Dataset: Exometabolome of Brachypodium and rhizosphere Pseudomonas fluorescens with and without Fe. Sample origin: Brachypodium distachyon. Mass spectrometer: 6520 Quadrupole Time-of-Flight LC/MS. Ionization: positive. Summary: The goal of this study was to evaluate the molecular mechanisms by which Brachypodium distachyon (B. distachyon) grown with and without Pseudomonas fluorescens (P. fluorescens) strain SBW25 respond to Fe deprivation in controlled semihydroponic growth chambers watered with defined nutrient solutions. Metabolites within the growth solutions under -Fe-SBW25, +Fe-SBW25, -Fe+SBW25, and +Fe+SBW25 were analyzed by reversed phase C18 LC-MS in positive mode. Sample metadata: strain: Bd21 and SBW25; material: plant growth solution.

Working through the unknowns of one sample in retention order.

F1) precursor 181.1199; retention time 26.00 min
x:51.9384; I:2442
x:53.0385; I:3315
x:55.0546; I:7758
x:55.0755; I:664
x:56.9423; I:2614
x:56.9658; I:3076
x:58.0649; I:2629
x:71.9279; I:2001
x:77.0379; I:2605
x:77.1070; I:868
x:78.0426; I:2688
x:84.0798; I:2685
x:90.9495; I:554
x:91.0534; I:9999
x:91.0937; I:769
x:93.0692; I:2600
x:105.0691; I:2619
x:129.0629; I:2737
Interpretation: Small ions: 105.0691 C8H9+, 93.0692 C7H9+, 91.0534 C7H7+, 77.0379 C6H5+, 58.0649 C3H8N+, 55.0546 C4H7+. Often a marker: 91.0534 (benzyl or tropylium); isomers are possible.

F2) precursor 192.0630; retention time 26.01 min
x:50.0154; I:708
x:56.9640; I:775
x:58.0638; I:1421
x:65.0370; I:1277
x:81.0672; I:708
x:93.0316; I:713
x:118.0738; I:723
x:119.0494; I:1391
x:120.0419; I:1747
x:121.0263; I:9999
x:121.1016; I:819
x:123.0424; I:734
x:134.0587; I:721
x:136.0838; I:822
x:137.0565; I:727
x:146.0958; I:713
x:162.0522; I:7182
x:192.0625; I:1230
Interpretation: Best ion formula, uncertain: C10H10NO3+. This scan alone may not settle the call.

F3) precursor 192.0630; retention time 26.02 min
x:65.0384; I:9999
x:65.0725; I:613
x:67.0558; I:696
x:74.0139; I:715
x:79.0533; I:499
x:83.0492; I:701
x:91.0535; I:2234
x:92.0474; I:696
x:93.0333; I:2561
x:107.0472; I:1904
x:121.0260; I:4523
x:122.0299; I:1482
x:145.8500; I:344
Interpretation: Best ion formula, uncertain: C10H10NO3+. This scan alone may not settle the call. Confidence 0.70.
Peak formulas, by exact mass: 65.0384 C5H5+ (C5H5NO3 lost); 79.0533 C6H7+ (C4H3NO3 lost); 83.0492 C5H7O+ (C5H3NO2 lost); 91.0535 C7H7+ (C3H3NO3 lost); 93.0333 C6H5O+ (C4H5NO2 lost); 107.0472 C7H7O+ (C3H3NO2 lost)

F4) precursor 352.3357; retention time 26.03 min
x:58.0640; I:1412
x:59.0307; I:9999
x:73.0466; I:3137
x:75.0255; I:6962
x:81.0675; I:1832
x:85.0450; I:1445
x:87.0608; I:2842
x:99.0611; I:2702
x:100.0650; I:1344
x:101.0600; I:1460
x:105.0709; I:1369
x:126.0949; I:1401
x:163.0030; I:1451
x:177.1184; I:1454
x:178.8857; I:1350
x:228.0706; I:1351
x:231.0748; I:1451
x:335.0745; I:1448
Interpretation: Small ions: 58.0640 C3H8N+.

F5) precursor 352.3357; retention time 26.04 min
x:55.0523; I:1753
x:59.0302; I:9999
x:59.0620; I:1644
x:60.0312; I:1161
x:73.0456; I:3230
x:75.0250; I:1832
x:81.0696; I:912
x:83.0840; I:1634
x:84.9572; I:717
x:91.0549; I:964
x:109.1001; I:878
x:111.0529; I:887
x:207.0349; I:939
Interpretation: Small ions: 109.1001 C8H13+, 83.0840 C6H11+, 81.0696 C6H9+.

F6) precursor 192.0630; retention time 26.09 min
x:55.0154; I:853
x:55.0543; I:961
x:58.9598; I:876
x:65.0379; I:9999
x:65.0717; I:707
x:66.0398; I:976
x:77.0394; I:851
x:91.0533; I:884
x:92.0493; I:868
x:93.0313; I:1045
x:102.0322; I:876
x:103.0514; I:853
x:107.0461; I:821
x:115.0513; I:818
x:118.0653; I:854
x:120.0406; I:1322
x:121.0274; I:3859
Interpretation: Best ion formula, uncertain: C10H10NO3+. This scan alone may not settle the call. Confidence 0.80.
Peak formulas, by exact mass: 55.0543 C4H7+ (C6H3NO3 lost); 65.0379 C5H5+ (C5H5NO3 lost); 91.0533 C7H7+ (C3H3NO3 lost); 92.0493 C6H6N+ (C4H4O3 lost); 102.0322 C7H4N+ (C3H6O3 lost); 121.0274 C7H5O2+ (C3H5NO lost)

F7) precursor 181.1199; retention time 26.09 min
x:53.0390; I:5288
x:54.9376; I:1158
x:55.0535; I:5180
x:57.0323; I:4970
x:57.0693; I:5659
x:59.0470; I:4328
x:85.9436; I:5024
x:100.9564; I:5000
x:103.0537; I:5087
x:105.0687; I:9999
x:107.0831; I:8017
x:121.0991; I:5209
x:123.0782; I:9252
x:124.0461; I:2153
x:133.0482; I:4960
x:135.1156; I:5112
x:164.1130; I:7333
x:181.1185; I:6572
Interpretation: Mass differences fit CH2O2 to 135.1156, C2H4O2 to 121.0991. Small ions: 135.1156 C10H15+, 105.0687 C8H9+, 57.0693 C4H9+, 57.0323 C3H5O+, 55.0535 C4H7+.

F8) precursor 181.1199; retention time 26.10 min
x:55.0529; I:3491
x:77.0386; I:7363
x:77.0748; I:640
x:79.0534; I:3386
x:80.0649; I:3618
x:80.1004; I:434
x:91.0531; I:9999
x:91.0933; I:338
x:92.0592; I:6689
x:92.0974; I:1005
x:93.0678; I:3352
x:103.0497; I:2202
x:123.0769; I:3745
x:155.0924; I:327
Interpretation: Best ion formula, uncertain: C11H17O2+. This scan alone may not settle the call. Confidence 0.82.
Peak formulas, by exact mass: 55.0529 C4H7+ (C7H10O2 lost); 77.0386 C6H5+ (C5H12O2 lost); 79.0534 C6H7+ (C5H10O2 lost); 91.0531 C7H7+ (C4H10O2 lost)

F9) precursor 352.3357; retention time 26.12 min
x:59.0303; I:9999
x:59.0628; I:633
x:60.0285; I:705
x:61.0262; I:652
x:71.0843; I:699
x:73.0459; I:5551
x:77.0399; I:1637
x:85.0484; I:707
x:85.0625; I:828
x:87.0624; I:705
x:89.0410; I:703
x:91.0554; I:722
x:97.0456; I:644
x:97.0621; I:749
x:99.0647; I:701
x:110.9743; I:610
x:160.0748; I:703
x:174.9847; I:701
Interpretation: Small ions: 99.0647 C3H7N4+, 71.0843 C5H11+.

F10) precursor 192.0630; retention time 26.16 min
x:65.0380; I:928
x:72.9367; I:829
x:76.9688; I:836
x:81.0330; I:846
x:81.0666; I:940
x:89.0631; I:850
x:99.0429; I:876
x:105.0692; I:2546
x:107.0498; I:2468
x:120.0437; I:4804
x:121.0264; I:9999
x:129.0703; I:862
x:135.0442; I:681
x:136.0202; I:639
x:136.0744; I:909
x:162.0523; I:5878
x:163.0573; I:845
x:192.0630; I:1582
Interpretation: Best ion formula, uncertain: C10H10NO3+. Confidence 0.59.
Peak formulas, by exact mass: 65.0380 C5H5+ (C5H5NO3 lost); 81.0330 C5H5O+ (C5H5NO2 lost); 99.0429 C5H7O2+ (C5H3NO lost); 105.0692 C8H9+ (C2HNO3 lost); 120.0437 C7H6NO+ (C3H4O2 lost); 121.0264 C7H5O2+ (C3H5NO lost); 136.0744 C8H10NO+ (C2O2 lost); 192.0630 C10H10NO3+ (precursor)

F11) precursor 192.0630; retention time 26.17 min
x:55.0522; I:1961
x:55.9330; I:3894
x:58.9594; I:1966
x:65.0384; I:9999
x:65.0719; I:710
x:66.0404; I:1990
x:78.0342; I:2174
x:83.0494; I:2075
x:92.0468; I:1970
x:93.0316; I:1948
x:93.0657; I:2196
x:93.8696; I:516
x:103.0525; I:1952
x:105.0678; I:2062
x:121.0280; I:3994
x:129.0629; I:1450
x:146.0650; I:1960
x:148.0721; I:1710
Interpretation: Best ion formula, uncertain: C10H10NO3+. This scan alone may not settle the call.

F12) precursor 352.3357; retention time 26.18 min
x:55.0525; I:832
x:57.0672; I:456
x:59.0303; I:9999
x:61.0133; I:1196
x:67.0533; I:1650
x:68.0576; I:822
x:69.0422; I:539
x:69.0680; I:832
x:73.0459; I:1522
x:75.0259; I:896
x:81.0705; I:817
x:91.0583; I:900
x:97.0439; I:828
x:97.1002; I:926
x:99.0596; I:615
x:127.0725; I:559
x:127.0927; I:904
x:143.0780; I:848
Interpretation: Small ions: 97.1002 C7H13+, 67.0533 C5H7+.

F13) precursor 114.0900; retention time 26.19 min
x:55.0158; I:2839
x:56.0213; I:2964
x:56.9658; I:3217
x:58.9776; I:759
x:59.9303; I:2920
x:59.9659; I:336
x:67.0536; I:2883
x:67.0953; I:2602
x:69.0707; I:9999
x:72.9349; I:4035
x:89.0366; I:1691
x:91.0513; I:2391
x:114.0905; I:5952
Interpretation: Best ion formula, uncertain: C6H12NO+. Some main peaks are unassigned, so the spectrum may be mixed.

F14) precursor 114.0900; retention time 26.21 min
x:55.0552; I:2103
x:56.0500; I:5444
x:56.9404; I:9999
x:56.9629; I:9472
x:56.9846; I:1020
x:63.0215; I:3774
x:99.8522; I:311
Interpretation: Best ion formula, uncertain: C6H12NO+. This scan alone may not settle the call. Some main peaks are unassigned, so the spectrum may be mixed.

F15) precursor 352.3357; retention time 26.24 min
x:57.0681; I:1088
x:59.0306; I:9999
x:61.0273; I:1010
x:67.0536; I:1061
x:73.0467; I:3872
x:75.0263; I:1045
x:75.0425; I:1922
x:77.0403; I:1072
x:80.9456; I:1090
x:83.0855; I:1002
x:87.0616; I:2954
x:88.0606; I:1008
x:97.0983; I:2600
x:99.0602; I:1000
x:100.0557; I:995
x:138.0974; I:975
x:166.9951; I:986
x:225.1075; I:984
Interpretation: Small ions: 83.0855 C6H11+, 75.0425 C3H7O2+, 67.0536 C5H7+, 61.0273 C2H5O2+.

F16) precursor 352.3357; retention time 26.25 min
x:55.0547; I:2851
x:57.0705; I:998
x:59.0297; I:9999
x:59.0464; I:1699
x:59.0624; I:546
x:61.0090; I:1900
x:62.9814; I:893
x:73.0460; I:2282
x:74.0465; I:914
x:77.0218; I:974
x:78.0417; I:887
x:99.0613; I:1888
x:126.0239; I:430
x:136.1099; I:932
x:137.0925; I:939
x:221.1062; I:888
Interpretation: Small ions: 77.0218 C2H5O3+, 57.0705 C4H9+, 55.0547 C4H7+.

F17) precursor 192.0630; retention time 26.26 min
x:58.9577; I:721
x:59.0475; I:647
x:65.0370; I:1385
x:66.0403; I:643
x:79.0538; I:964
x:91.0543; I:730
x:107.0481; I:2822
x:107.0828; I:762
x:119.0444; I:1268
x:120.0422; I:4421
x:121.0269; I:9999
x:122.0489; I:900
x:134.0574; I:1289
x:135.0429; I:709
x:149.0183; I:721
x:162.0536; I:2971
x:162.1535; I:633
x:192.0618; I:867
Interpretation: Best ion formula, uncertain: C10H10NO3+. Confidence 0.59.
Peak formulas, by exact mass: 65.0370 C5H5+ (C5H5NO3 lost); 79.0538 C6H7+ (C4H3NO3 lost); 91.0543 C7H7+ (C3H3NO3 lost); 107.0481 C7H7O+ (C3H3NO2 lost); 121.0269 C7H5O2+ (C3H5NO lost); 135.0429 C8H7O2+ (C2H3NO lost); 162.0536 C9H8NO2+ (CH2O lost); 192.0618 C10H10NO3+ (precursor)

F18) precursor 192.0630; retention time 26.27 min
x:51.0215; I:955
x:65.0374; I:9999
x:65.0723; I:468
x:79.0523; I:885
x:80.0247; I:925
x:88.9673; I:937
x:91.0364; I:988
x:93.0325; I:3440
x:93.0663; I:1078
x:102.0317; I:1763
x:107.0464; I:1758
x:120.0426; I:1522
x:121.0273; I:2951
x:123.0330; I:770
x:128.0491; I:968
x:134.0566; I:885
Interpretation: Likely formula C10H9NO3 ([M+H]+, ion C10H10NO3+). This scan alone may not settle the call. Confidence 0.76.
Peak formulas, by exact mass: 51.0215 C4H3+ (C6H7NO3 lost); 65.0374 C5H5+ (C5H5NO3 lost); 93.0325 C6H5O+ (C4H5NO2 lost); 120.0426 C7H6NO+ (C3H4O2 lost); 121.0273 C7H5O2+ (C3H5NO lost); 128.0491 C9H6N+ (CH2O2 + H2O lost)

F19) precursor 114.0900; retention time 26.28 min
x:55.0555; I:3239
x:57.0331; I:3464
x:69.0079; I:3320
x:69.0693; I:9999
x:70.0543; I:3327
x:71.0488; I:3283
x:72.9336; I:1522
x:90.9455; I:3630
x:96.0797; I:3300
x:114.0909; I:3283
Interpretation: Likely formula C6H11NO ([M+H]+, ion C6H12NO+). Confidence 0.82.
Structure candidates for C6H11NO [M+H]+, most likely first: Caprolactam, OC1=NCCCCC1 (17%); 3-ethylazetidine-2-carbaldehyde, CCC1CNC1C=O (7%); 4-methylpent-3-enamide, CC(C)=CCC(N)=O (5%); other (71%)
Peak formulas, by exact mass: 57.0331 C3H5O+ (C3H7N lost); 69.0693 C5H9+ (CH3NO lost); 71.0488 C4H7O+ (C2H5N lost); 96.0797 C6H10N+ (H2O lost); 114.0909 C6H12NO+ (precursor)

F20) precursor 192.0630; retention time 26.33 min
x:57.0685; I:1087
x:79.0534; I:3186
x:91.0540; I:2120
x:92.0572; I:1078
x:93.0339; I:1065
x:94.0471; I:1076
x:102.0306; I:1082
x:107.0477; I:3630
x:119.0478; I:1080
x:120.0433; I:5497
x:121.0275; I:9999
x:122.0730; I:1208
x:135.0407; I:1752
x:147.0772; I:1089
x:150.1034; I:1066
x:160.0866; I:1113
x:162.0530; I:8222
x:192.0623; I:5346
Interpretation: Formula candidates: C10H10NO3+, score 0.55. Top candidate: [M+H]+ of C10H9NO3. Assuming C10H10NO3+: fragment formulas: 162.0530 C9H8NO2+, 121.0275 C7H5O2+, 120.0433 C7H6NO+, 119.0478 C8H7O+, 107.0477 C7H7O+, 91.0540 C7H7+, 79.0534 C6H7+. Mass differences fit CH2O to 162.0530.

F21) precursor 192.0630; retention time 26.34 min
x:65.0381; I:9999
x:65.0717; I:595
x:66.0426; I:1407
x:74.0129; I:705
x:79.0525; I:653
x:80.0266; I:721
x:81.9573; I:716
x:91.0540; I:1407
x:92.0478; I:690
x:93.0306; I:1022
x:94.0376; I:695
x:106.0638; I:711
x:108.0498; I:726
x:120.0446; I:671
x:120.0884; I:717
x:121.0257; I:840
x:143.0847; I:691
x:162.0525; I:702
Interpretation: Best ion formula, uncertain: C10H10NO3+. This scan alone may not settle the call. Confidence 0.83.
Peak formulas, by exact mass: 65.0381 C5H5+ (C5H5NO3 lost); 79.0525 C6H7+ (C4H3NO3 lost); 91.0540 C7H7+ (C3H3NO3 lost); 92.0478 C6H6N+ (C4H4O3 lost); 106.0638 C7H8N+ (C3H2O3 lost)

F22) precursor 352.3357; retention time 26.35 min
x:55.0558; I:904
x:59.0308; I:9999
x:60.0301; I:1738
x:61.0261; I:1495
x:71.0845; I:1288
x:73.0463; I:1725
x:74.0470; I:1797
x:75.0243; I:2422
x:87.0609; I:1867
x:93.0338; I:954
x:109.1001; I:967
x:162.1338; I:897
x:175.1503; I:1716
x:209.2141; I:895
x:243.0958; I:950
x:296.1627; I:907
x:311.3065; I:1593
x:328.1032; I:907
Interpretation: Small ions: 109.1001 C8H13+, 71.0845 C5H11+.

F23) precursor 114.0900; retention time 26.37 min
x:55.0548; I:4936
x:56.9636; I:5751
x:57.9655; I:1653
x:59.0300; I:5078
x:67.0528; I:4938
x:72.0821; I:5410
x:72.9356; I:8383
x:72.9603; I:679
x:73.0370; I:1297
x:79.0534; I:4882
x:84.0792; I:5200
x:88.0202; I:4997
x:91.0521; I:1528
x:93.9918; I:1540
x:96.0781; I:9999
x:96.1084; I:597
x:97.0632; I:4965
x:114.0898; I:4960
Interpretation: Likely formula C6H11NO ([M+H]+, ion C6H12NO+).

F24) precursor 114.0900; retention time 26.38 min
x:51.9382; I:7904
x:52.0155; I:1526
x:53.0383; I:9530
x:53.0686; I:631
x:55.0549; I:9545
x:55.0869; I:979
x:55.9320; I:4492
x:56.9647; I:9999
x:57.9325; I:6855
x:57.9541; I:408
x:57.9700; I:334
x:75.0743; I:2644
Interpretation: Best ion formula, uncertain: C6H12NO+. Some main peaks are unassigned, so the spectrum may be mixed.

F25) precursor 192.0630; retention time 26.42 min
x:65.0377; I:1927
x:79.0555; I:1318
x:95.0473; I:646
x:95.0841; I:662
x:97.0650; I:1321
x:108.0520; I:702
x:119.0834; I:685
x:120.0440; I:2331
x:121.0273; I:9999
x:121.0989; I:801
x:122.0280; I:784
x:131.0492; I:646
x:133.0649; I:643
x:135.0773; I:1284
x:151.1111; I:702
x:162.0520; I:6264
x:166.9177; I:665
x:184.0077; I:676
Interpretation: Best ion formula, uncertain: C10H10NO3+. Confidence 0.59.
Peak formulas, by exact mass: 65.0377 C5H5+ (C5H5NO3 lost); 95.0473 C6H7O+ (C4H3NO2 lost); 120.0440 C7H6NO+ (C3H4O2 lost); 121.0273 C7H5O2+ (C3H5NO lost)
